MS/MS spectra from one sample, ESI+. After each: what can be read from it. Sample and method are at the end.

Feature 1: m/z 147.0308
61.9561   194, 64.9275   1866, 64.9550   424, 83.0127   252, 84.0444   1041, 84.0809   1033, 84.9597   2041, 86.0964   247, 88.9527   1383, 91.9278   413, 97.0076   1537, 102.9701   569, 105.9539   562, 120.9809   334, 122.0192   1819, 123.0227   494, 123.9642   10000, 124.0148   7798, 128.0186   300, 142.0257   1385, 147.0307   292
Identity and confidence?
Fragments with one fitting formula: 84.0444 C4H6NO+. It comes off at 4.6 min.

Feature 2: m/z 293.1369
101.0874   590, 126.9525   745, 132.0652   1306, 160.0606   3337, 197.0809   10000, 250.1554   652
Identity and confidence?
Fragments with one fitting formula: 132.0652 C5H10NO3+. It comes off at 4.7 min.

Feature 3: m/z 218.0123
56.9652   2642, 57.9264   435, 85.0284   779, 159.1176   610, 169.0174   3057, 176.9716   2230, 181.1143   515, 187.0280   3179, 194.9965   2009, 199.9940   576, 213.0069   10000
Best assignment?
Reads as metal adduct ion. It comes off at 4.6 min.

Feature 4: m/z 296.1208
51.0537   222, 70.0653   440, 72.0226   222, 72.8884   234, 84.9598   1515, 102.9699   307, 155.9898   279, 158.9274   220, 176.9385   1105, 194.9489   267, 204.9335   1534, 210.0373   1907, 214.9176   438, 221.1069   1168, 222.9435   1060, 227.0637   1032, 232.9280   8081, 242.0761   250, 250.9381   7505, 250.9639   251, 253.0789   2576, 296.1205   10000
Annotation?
Ion formula C17H18N3S+; adduct and structure open. Some main peaks are unassigned, so the spectrum may be mixed. It comes off at 4.6 min.

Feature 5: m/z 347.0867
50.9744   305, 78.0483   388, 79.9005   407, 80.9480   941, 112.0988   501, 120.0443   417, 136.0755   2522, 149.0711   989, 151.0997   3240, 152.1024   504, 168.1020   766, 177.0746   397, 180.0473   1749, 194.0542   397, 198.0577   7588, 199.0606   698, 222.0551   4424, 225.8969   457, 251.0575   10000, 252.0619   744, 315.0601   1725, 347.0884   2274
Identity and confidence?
Neutral losses: CH4O to 315.0601. Fragments with one fitting formula: 136.0755 C8H10NO+. It comes off at 4.5 min.

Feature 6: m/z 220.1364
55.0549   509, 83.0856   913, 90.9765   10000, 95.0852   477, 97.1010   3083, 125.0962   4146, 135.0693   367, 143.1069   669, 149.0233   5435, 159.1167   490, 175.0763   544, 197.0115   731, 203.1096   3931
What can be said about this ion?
Ion formula probably C10H22NO2S+. This spectrum alone may not be enough to confirm it. Some main peaks are unassigned, so the spectrum may be mixed. It comes off at 4.6 min.

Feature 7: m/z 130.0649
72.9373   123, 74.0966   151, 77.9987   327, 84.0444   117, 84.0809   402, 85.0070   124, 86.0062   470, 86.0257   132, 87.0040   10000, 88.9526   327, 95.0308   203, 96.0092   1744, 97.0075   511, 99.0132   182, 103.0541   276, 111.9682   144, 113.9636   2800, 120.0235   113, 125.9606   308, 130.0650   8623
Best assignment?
Ion formula C9H8N+; adduct and structure open. May be an in-source fragment. Some main peaks are unassigned, so the spectrum may be mixed. It comes off at 4.7 min.

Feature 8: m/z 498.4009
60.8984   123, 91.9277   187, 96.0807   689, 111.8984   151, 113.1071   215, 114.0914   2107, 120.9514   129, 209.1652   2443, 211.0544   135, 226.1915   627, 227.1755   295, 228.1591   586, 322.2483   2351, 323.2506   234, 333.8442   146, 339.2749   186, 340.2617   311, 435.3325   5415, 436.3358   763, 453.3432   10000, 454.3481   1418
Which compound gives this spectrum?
Neutral losses: C2H7N to 453.3432. Fragments with one fitting formula: 114.0914 C6H12NO+, 96.0807 C6H10N+. It comes off at 4.3 min.

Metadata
Source: Homo sapiens
Acquired on: Q Exactive
Study design: NIST SRM 1950 human serum was extracted and serially diluted to benchmark feature-based molecular networking. Dilution factors were run in triplicate with control samples, blanks, QCs and washes.
Material: serum (NIST SRM 1950)
Dose: dilution factor 1
Method: C18 Polar column, Q Exactive, LC-MS/MS
Extract: 80% ethanol
Data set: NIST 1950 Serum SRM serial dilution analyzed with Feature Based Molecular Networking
